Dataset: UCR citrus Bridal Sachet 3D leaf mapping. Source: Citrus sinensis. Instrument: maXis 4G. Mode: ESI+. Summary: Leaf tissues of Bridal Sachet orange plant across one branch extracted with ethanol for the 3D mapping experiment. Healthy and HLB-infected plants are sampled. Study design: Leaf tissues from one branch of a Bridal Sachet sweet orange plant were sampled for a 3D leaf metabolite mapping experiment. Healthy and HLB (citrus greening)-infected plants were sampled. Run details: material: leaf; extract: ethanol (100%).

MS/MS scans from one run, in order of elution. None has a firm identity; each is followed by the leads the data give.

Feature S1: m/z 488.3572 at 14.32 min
488.3564 | 100 precursor; 471.3315 | 83 C26H47O7+ (loss of NH3); 359.2052 | 27 C18H31O7+ from *c1ccc(OCCOCCOCCOCCOCCOCCO)cc1; 277.2170 | 23; 89.0596 | 22; 233.1901 | 21; 121.0666 | 20; 133.0858 | 18; 165.0902 | 17 C10H13O2+; 472.3326 | 13; 177.1143 | 8; 147.0816 | 7; 360.2041 | 4; 473.3374 | 3
Result: [M+NH4]+ of C26H46O7, probably CC(C)(C)CC(C)(C)c1ccc(OCCOCCOCCOCCOCCOCCO)cc1. Likely class: Benzene and substituted derivatives.
Candidates for C26H46O7 [M+NH4]+, with the chance of each: CC(C)(C)CC(C)(C)c1ccc(OCCOCCOCCOCCOCCOCCO)cc1, p=0.76; other, p=0.24

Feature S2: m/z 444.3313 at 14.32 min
427.3071 | 100 C24H43O6+ (loss of NH3); 315.1800 | 87 C16H27O6+ from *c1ccc(OCCOCCOCCOCCOCCO)cc1; 444.3318 | 47 precursor; 428.3069 | 30; 133.0855 | 21; 165.0948 | 20; 233.1897 | 20; 121.0648 | 16 C8H9O+; 209.1185 | 15; 316.1812 | 10; 89.0604 | 10; 177.1119 | 10; 277.2140 | 9; 234.1934 | 7
Result: [M+NH4]+ of C24H42O6, probably CC(C)(C)CC(C)(C)c1ccc(OCCOCCOCCOCCOCCO)cc1. Likely class: Benzene and substituted derivatives.
Candidates for C24H42O6 [M+NH4]+, with the chance of each: CC(C)(C)CC(C)(C)c1ccc(OCCOCCOCCOCCOCCO)cc1, p=0.73; CCCCCC(C)(C)c1ccc(OCCOCCOCCOCCOCCO)cc1, p=0.05; other, p=0.22

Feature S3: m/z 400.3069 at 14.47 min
271.1534 | 100 C14H23O5+; 383.2810 | 70 C22H39O5+ (loss of NH3); 165.0899 | 28 C10H13O2+; 384.2856 | 27; 272.1552 | 18; 89.0596 | 14; 400.3034 | 14 precursor; 385.2950 | 14; 177.1138 | 9; 87.0472 | 9; 121.0651 | 9 C8H9O+; 277.2111 | 9; 147.0730 | 8; 133.0854 | 7
Result: Tentatively Triton X-45(n=4), CC(C)(C)CC(C)(C)c1ccc(OCCOCCOCCOCCO)cc1 (C22H38O5, [M+NH4]+). Likely class: Benzene and substituted derivatives.
Candidates for C22H38O5 [M+NH4]+, with the chance of each: Triton X-45(n=4), CC(C)(C)CC(C)(C)c1ccc(OCCOCCOCCOCCO)cc1, p=0.63; CCCCCC(C)(C)c1ccc(OCCOCCOCCOCCO)cc1, p=0.03; other, p=0.34

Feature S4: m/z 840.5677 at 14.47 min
840.5703 | 100 precursor; 233.1885 | 27; 133.0861 | 23; 277.2142 | 18 C18H29O2+; 165.0918 | 9 C10H13O2+; 669.4188 | 9; 163.0029 | 8; 177.1259 | 7 C12H17O+; 226.9501 | 7; 90.9743 | 7; 823.5316 | 6 C42H79O15+ (loss of NH3); 670.4150 | 5; 122.0708 | 5; 89.0621 | 5
Result: Ion C42H82NO15+, likely [M+NH4]+ of C42H78O15; structure open. This scan alone may not settle the call.
Candidates for C42H78O15 [M+NH4]+, with the chance of each: Triton X-100.14, CC(C)(C)CC(C)(C)c1ccc(OCCOCCOCCOCCOCCOCCOCCOCCOCCOCCOCCOCCOCCOCCO)cc1, p=0.30; CCCCCCCCc1ccc(OCCOCCOCCOCCOCCOCCOCCOCCOCCOCCOCCOCCOCCOCCO)cc1, p=0.09; other, p=0.61

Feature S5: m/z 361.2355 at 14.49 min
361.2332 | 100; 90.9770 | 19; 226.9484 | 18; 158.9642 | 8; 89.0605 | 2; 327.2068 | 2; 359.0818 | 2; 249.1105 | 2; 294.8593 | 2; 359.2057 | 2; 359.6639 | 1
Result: Tentative composition C20H34NaO4+. This scan alone may not settle the call.

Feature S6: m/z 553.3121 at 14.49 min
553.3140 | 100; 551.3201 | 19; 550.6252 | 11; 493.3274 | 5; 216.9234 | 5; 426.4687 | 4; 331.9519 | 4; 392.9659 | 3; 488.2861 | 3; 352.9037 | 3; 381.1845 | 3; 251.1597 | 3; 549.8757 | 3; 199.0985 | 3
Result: Tentative composition C28H50KO8+. This ion alone may not settle the call.

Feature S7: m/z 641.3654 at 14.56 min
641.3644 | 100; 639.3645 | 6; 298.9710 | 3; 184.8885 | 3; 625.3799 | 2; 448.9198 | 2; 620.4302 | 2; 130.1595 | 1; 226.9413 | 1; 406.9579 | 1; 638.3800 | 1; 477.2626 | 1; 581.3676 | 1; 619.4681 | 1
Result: Composition C32H58KO10+; not identified further. This ion alone may not settle the call.

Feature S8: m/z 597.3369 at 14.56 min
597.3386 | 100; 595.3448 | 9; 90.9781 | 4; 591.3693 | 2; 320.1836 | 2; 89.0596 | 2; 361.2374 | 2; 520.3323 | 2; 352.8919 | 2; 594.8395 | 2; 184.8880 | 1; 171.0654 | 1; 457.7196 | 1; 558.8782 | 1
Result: Composition C30H54KO9+; not identified further. This ion alone may not settle the call.

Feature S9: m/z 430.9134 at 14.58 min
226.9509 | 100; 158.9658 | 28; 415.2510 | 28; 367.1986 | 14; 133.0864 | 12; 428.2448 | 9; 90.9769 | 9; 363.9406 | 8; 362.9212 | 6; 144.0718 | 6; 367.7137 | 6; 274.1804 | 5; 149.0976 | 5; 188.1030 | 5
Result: Reads as inorganic or metal-containing ion. This scan alone may not settle the call.

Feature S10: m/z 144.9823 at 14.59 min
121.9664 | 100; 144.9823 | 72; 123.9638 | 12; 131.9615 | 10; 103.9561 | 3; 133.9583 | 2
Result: Reads as inorganic or metal-containing ion.

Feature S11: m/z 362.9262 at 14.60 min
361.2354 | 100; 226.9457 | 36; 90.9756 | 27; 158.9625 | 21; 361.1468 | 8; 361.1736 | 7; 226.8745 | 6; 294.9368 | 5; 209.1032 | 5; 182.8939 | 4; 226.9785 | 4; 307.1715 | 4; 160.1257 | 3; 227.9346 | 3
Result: Reads as inorganic or metal-containing ion. This scan alone may not settle the call.

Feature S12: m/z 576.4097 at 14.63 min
576.4092 | 100 precursor; 559.3840 | 29 C30H55O9+ (loss of NH3); 277.2168 | 9 C18H29O2+; 133.0860 | 9; 233.1918 | 7; 89.0593 | 6 C4H9O2+; 560.3873 | 5; 177.1141 | 5; 165.0893 | 3 C10H13O2+; 447.2534 | 3 C22H39O9+; 147.0757 | 2; 321.2450 | 2; 278.2171 | 2; 121.0645 | 1 C8H9O+
Result: Tentative composition C30H58NO9+.
Candidates for C30H54O9 [M+NH4]+, with the chance of each: CCCCCCCCc1ccc(OCCOCCOCCOCCOCCOCCOCCOCCO)cc1, p=0.29; other, p=0.71

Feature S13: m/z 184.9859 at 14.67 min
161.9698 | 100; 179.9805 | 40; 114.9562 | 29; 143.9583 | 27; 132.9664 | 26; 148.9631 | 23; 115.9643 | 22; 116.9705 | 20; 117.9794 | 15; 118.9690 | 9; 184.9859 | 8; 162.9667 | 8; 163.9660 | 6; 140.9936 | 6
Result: Reads as inorganic or metal-containing ion.

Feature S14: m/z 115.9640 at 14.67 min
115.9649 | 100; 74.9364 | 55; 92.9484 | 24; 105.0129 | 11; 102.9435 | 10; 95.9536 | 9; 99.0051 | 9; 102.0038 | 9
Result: Reads as inorganic or metal-containing ion. This scan alone may not settle the call.

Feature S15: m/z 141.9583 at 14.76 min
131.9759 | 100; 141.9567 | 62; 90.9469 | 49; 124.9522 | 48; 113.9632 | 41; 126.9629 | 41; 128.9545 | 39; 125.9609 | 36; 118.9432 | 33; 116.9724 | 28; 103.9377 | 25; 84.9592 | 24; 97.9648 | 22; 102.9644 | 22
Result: Reads as inorganic or metal-containing ion. This scan alone may not settle the call.

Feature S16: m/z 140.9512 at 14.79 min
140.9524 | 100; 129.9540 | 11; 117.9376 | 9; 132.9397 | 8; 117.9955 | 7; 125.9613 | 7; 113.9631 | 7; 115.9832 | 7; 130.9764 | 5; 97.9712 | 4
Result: Reads as inorganic or metal-containing ion. This scan alone may not settle the call.

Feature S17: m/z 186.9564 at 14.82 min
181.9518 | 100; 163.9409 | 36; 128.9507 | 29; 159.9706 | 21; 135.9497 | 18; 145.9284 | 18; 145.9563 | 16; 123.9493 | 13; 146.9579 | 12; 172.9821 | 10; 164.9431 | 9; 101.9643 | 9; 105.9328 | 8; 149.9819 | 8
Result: Reads as inorganic or metal-containing ion.

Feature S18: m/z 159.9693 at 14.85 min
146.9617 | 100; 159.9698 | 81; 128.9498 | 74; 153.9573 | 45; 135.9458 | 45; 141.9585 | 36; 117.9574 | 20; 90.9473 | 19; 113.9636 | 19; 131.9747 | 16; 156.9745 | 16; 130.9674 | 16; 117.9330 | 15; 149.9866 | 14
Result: Reads as inorganic or metal-containing ion. This scan alone may not settle the call.

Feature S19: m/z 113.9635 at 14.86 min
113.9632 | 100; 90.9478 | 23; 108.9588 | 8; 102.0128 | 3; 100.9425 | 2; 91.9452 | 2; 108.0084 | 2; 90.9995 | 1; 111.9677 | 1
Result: Reads as inorganic or metal-containing ion.

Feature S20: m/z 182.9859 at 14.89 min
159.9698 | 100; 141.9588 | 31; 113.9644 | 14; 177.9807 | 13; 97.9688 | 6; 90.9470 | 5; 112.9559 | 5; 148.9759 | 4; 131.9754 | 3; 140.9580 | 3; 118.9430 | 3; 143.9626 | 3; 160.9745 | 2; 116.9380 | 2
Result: Reads as inorganic or metal-containing ion.

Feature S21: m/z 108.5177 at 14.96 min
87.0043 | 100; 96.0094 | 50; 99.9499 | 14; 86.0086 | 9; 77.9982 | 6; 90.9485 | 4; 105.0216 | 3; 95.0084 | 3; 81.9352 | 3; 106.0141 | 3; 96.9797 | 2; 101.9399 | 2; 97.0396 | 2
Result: Reads as inorganic or metal-containing ion. This scan alone may not settle the call.
